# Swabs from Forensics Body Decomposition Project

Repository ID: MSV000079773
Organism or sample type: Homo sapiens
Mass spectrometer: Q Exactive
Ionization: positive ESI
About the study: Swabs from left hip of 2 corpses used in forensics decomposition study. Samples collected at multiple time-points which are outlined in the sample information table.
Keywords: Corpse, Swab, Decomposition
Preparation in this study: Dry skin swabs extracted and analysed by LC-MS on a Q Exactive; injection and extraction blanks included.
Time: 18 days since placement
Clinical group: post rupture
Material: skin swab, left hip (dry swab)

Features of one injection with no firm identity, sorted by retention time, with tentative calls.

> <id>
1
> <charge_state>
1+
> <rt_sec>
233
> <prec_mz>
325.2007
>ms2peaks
* 79.055 -> 1106 "C6H7+"
* 81.070 -> 2679 "C6H9+"
* 83.050 -> 1104 "C5H7O+"
* 83.086 -> 954 "C6H11+"
* 91.055 -> 1606 "C7H7+"
* 93.070 -> 2244 "C7H9+"
* 95.050 -> 1415 "C6H7O+"
* 95.086 -> 1884 "C7H11+"
* 97.065 -> 943 "C6H9O+"
* 103.039 -> 1337 "C4H7O3+"
* 105.070 -> 1938 "C8H9+"
* 107.086 -> 2847 "C8H11+"
* 109.065 -> 1022 "C7H9O+"
* 109.101 -> 4409 "C8H13+"
* 111.081 -> 1293 "C7H11O+"
* 119.086 -> 1355 "C9H11+"
* 121.101 -> 1428
* 123.081 -> 1062 "C8H11O+"
* 133.101 -> 5895 "C10H13+"
* 137.096 -> 1104 "C9H13O+"
* 151.112 -> 3259 "C10H15O+"
* 165.091 -> 894 "C10H13O2+"
* 183.101 -> 1604 "C10H15O3+"
* 222.149 -> 2838
* 261.184 -> 1093 "C17H25O2+"
* 262.216 -> 9999
* 263.220 -> 1981
* 265.179 -> 910 "C16H25O3+"
* 289.179 -> 1897 "C18H25O3+"
* 290.211 -> 5910
* 291.214 -> 978
* 307.190 -> 1359 "C18H27O4+"
* 307.237 -> 2040
* 308.221 -> 6371
* 309.226 -> 1421
* 325.200 -> 6483 "precursor"
END
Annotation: Ion formula probably C18H29O5+. Confidence 0.54.

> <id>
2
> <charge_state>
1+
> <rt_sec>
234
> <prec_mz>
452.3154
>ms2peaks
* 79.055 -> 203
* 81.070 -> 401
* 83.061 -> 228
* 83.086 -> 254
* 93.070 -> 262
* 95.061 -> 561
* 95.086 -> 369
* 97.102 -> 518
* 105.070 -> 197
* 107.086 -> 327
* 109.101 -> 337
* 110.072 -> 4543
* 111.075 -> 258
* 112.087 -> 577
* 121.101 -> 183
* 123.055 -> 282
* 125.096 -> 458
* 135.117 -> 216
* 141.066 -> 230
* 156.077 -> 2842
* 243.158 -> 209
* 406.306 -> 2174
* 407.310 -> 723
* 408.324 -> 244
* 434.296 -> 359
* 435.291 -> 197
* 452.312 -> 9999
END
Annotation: By mass alone: 156.077 C6H10N3O2+, 141.066 C6H9N2O2+, 125.096 C8H13O+, 123.055 C6H7N2O+, 112.087 C5H10N3+, 110.072 C5H8N3+, 109.101 C8H13+, 107.086 C8H11+, 97.102 C7H13+, 95.086 C7H11+, 95.061 C5H7N2+, 93.070 C7H9+, 83.086 C6H11+, 83.061 C4H7N2+, 81.070 C6H9+. Commonly read as 110.072 (histidine immonium), though other structures fit. Formula: undetermined. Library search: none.

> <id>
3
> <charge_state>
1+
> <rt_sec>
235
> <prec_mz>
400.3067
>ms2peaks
* 86.097 -> 998 "C5H12N+"
* 116.107 -> 902 "C6H14NO+"
* 168.174 -> 2798 "C11H22N+"
* 214.180 -> 9999 "C12H24NO2+"
* 215.183 -> 1618
* 216.159 -> 445 "C11H22NO3+"
* 286.201 -> 554 "C15H28NO4+"
END
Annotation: Ion formula probably C22H42NO5+. A better scan would help confirm this. Confidence 0.73.

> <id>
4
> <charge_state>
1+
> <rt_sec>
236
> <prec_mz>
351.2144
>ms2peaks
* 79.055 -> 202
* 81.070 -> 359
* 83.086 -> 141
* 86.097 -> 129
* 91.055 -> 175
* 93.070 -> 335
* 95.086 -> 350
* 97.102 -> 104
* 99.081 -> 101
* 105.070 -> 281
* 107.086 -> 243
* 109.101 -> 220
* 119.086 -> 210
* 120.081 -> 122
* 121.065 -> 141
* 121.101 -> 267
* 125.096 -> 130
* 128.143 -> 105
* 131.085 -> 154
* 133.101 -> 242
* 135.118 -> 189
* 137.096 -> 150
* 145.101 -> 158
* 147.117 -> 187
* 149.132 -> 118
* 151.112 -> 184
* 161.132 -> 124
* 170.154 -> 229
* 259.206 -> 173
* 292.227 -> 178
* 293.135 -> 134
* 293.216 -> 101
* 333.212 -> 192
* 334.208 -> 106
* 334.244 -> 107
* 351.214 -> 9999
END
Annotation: By mass alone: 161.132 C12H17+, 149.132 C11H17+, 147.117 C11H15+, 145.101 C11H13+, 133.101 C10H13+, 131.085 C10H11+, 128.143 C8H18N+, 121.065 C8H9O+, 120.081 C8H10N+, 119.086 C9H11+, 109.101 C8H13+, 107.086 C8H11+, 105.070 C8H9+, 99.081 C6H11O+, 97.102 C7H13+, 95.086 C7H11+, 93.070 C7H9+, 91.055 C7H7+, 86.097 C5H12N+, 83.086 C6H11+, 81.070 C6H9+, 79.055 C6H7+. Commonly read as 120.081 (phenylalanine immonium), 91.055 (benzyl or tropylium), 86.097 (leucine or isoleucine immonium), though other structures fit. Formula: undetermined. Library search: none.

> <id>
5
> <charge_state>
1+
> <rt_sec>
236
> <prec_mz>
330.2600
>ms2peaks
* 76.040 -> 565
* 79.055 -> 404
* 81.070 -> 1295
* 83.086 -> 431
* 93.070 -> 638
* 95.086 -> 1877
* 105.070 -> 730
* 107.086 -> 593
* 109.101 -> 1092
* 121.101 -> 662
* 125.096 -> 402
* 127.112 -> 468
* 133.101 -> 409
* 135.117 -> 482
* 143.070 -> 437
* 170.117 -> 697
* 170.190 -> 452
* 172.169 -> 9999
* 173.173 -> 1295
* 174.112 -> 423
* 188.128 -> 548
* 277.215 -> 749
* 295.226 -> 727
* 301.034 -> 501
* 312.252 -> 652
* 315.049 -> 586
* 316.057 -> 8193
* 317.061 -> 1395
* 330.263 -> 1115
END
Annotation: By mass alone: 109.101 C8H13+, 107.086 C8H11+, 105.070 C8H9+, 95.086 C7H11+, 93.070 C7H9+, 81.070 C6H9+, 76.040 C2H6NO2+. Formula: undetermined. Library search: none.

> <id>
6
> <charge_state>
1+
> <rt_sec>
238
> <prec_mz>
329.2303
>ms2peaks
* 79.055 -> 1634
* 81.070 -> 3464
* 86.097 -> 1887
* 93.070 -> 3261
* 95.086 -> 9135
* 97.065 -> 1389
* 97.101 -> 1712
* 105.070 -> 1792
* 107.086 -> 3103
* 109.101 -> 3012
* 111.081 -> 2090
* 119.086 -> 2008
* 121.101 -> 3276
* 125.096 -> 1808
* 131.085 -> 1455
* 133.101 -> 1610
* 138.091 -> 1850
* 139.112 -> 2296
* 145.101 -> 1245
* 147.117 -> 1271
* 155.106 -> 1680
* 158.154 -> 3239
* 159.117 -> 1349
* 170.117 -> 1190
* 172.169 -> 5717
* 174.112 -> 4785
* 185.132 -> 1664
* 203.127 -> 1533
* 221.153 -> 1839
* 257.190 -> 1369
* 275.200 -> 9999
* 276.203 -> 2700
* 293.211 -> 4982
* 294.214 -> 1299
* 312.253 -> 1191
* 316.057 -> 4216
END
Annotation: Losses from the precursor: 2 H2O to 293.211, 3 H2O to 275.200. By mass alone: 159.117 C12H15+, 147.117 C11H15+, 145.101 C11H13+, 133.101 C10H13+, 131.085 C10H11+, 119.086 C9H11+, 111.081 C7H11O+, 109.101 C8H13+, 107.086 C8H11+, 105.070 C8H9+, 97.101 C7H13+, 97.065 C6H9O+, 95.086 C7H11+, 93.070 C7H9+, 86.097 C5H12N+, 81.070 C6H9+, 79.055 C6H7+. Commonly read as 86.097 (leucine or isoleucine immonium), though other structures fit. Formula: undetermined. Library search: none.

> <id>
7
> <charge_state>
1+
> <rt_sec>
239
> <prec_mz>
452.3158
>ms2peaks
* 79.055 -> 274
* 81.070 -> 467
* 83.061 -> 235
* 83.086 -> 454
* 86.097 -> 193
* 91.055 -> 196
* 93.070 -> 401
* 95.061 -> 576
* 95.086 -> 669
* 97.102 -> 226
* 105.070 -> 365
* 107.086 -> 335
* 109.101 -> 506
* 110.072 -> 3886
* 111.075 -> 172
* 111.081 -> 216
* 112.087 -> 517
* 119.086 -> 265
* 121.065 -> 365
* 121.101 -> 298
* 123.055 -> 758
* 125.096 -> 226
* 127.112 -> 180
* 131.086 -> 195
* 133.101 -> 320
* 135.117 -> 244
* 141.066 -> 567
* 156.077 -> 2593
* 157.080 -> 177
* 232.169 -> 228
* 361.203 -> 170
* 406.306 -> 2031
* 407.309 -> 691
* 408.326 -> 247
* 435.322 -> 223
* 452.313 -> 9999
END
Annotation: By mass alone: 156.077 C6H10N3O2+, 141.066 C6H9N2O2+, 135.117 C10H15+, 133.101 C10H13+, 131.086 C10H11+, 125.096 C8H13O+, 123.055 C6H7N2O+, 121.065 C8H9O+, 119.086 C9H11+, 112.087 C5H10N3+, 111.081 C7H11O+, 110.072 C5H8N3+, 109.101 C8H13+, 107.086 C8H11+, 105.070 C8H9+, 97.102 C7H13+, 95.086 C7H11+, 95.061 C5H7N2+, 93.070 C7H9+, 91.055 C7H7+, 83.086 C6H11+, 83.061 C4H7N2+, 81.070 C6H9+, 79.055 C6H7+. Commonly read as 110.072 (histidine immonium), though other structures fit. Formula: undetermined. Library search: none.

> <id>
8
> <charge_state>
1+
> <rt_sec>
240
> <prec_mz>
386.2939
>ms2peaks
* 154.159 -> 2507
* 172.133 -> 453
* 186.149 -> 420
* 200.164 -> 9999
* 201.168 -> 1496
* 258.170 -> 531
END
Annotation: By mass alone: 154.159 C10H20N+. Formula: undetermined. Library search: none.

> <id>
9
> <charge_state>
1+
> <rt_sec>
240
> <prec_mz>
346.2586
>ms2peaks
* 79.055 -> 1071 "C6H7+"
* 81.070 -> 1661 "C6H9+"
* 83.086 -> 1352 "C6H11+"
* 85.102 -> 5307 "C6H13+"
* 87.045 -> 1324 "C4H7O2+"
* 91.055 -> 605 "C7H7+"
* 93.070 -> 1230 "C7H9+"
* 95.086 -> 1826 "C7H11+"
* 97.102 -> 3034 "C7H13+"
* 105.070 -> 1567 "C8H9+"
* 107.086 -> 1867 "C8H11+"
* 109.101 -> 1157 "C8H13+"
* 111.081 -> 726 "C7H11O+"
* 113.096 -> 9999 "C7H13O+"
* 114.099 -> 846
* 114.128 -> 910
* 121.065 -> 601 "C8H9O+"
* 122.097 -> 673
* 125.096 -> 3369 "C8H13O+"
* 133.101 -> 972 "C10H13+"
* 135.080 -> 981 "C9H11O+"
* 151.112 -> 844 "C10H15O+"
* 153.091 -> 828 "C9H13O2+"
* 155.094 -> 645
* 156.138 -> 2795 "C9H18NO+"
* 160.133 -> 2539 "C8H18NO2+"
* 171.102 -> 656 "C9H15O3+"
* 189.112 -> 2351 "C9H17O4+"
* 196.133 -> 9203
* 197.136 -> 1279
* 214.144 -> 1678 "C11H20NO3+"
* 218.139 -> 754 "C10H20NO4+"
* 275.200 -> 809 "C18H27O2+"
* 293.210 -> 820
* 328.190 -> 940
* 346.259 -> 2114 "precursor"
END
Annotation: Ion formula C18H36NO5+; adduct and structure open. A better scan would help confirm this. Confidence 0.92.

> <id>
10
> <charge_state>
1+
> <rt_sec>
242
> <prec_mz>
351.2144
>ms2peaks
* 79.056 -> 214
* 81.070 -> 432 "C6H9+"
* 83.086 -> 156 "C6H11+"
* 85.065 -> 121 "C5H9O+"
* 91.055 -> 183 "C7H7+"
* 93.070 -> 370 "C7H9+"
* 95.086 -> 402 "C7H11+"
* 97.102 -> 122 "C7H13+"
* 99.082 -> 111
* 105.070 -> 248 "C8H9+"
* 107.086 -> 301 "C8H11+"
* 109.101 -> 290 "C8H13+"
* 119.086 -> 252 "C9H11+"
* 121.065 -> 190 "C8H9O+"
* 121.101 -> 263
* 125.096 -> 119 "C8H13O+"
* 131.085 -> 139 "C10H11+"
* 133.101 -> 247 "C10H13+"
* 135.117 -> 252 "C10H15+"
* 145.101 -> 138 "C11H13+"
* 147.117 -> 191 "C11H15+"
* 149.132 -> 157 "C11H17+"
* 151.112 -> 240 "C10H15O+"
* 159.117 -> 164 "C12H15+"
* 161.132 -> 194 "C12H17+"
* 175.150 -> 111
* 177.130 -> 127
* 239.089 -> 301 "C10H16NaO5+"
* 259.206 -> 239 "C18H27O+"
* 261.221 -> 127
* 265.145 -> 157
* 277.216 -> 131 "C18H29O2+"
* 293.216 -> 150
* 316.197 -> 114
* 333.211 -> 127
* 351.214 -> 9999 "precursor"
END
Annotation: Ion formula probably C18H32NaO5+. Confidence 0.58.

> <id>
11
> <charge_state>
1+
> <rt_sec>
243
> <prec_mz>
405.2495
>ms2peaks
* 121.065 -> 713 "C8H9O+"
* 137.046 -> 9999 "C5H5N4O+"
* 138.050 -> 537
* 220.169 -> 1479 "C14H22NO+"
* 274.216 -> 600 "C18H28NO+"
* 292.227 -> 927 "C18H30NO2+"
* 387.238 -> 922 "C21H31N4O3+"
* 388.282 -> 1021
* 405.247 -> 909 "precursor"
END
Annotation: Ion C21H33N4O4+, likely [M+H]+ of C21H32N4O4; structure open. A better scan would help confirm this. Confidence 0.75.

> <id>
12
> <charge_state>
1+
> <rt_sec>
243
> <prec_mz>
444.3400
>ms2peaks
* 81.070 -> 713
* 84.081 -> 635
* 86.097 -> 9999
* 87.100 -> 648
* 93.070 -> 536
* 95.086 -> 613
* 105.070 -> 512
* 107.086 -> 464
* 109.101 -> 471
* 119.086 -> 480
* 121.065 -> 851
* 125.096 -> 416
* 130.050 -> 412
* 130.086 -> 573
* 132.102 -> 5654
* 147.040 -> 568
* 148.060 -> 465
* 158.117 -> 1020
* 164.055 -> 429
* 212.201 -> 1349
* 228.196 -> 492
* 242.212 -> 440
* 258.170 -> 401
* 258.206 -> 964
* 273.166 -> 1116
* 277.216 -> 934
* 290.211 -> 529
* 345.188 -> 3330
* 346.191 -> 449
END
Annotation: By mass alone: 130.086 C6H12NO2+, 121.065 C8H9O+, 105.070 C8H9+, 95.086 C7H11+, 93.070 C7H9+, 86.097 C5H12N+, 84.081 C5H10N+, 81.070 C6H9+. Commonly read as 86.097 (leucine or isoleucine immonium), though other structures fit. Formula: undetermined. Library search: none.

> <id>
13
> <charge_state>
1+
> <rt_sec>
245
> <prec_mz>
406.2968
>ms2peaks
* 81.070 -> 235 "C6H9+"
* 95.086 -> 237 "C7H11+"
* 109.101 -> 165 "C8H13+"
* 114.066 -> 167
* 121.065 -> 294 "C8H9O+"
* 137.046 -> 2099
* 138.050 -> 263
* 139.050 -> 146
* 220.169 -> 366 "C14H22NO+"
* 274.216 -> 1136 "C18H28NO+"
* 275.220 -> 238
* 279.232 -> 167 "C18H31O2+"
* 292.192 -> 144 "C17H26NO3+"
* 292.226 -> 1343 "C18H30NO2+"
* 293.230 -> 285
* 387.238 -> 448
* 388.242 -> 356
* 388.285 -> 3374 "C24H38NO3+"
* 389.288 -> 1138
* 406.295 -> 9999 "precursor"
END
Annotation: Ion formula probably C24H40NO4+. A better scan would help confirm this. Confidence 0.70.

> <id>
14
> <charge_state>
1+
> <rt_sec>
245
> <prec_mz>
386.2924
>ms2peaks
* 95.086 -> 527 "C7H11+"
* 168.175 -> 2195 "C11H22N+"
* 198.149 -> 2489 "C11H20NO2+"
* 200.164 -> 930 "C11H22NO2+"
* 214.180 -> 9999 "C12H24NO2+"
* 215.183 -> 1611
* 244.154 -> 4738 "C12H22NO4+"
* 245.157 -> 738
* 386.292 -> 481 "precursor"
END
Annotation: Ion formula probably C21H40NO5+. Confidence 0.70.

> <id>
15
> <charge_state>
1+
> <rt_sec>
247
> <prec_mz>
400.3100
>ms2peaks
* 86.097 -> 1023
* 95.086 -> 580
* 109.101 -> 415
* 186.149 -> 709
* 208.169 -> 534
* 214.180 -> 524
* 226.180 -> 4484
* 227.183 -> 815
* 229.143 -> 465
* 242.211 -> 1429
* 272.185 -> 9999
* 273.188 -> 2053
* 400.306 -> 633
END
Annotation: By mass alone: 95.086 C7H11+, 86.097 C5H12N+. Formula: undetermined. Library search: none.

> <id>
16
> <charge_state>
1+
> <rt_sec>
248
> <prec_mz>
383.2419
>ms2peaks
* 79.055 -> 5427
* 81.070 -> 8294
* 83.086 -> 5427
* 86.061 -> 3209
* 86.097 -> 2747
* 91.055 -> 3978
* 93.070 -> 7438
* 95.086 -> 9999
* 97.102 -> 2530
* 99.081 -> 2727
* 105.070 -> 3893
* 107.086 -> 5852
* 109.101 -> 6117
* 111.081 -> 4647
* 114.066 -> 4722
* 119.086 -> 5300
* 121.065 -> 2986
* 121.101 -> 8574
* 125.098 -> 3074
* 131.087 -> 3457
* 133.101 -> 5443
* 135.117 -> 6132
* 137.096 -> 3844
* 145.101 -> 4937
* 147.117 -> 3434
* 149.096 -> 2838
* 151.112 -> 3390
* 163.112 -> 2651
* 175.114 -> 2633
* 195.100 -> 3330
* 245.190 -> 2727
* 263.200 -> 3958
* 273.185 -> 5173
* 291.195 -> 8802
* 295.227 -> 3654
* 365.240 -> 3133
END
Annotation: By mass alone: 147.117 C11H15+, 145.101 C11H13+, 135.117 C10H15+, 133.101 C10H13+, 121.065 C8H9O+, 119.086 C9H11+, 114.066 C4H8N3O+, 111.081 C7H11O+, 109.101 C8H13+, 107.086 C8H11+, 105.070 C8H9+, 99.081 C6H11O+, 97.102 C7H13+, 95.086 C7H11+, 93.070 C7H9+, 91.055 C7H7+, 86.097 C5H12N+, 86.061 C4H8NO+, 83.086 C6H11+, 81.070 C6H9+, 79.055 C6H7+. Commonly read as 91.055 (benzyl or tropylium), 86.097 (leucine or isoleucine immonium), though other structures fit. Formula: undetermined. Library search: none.
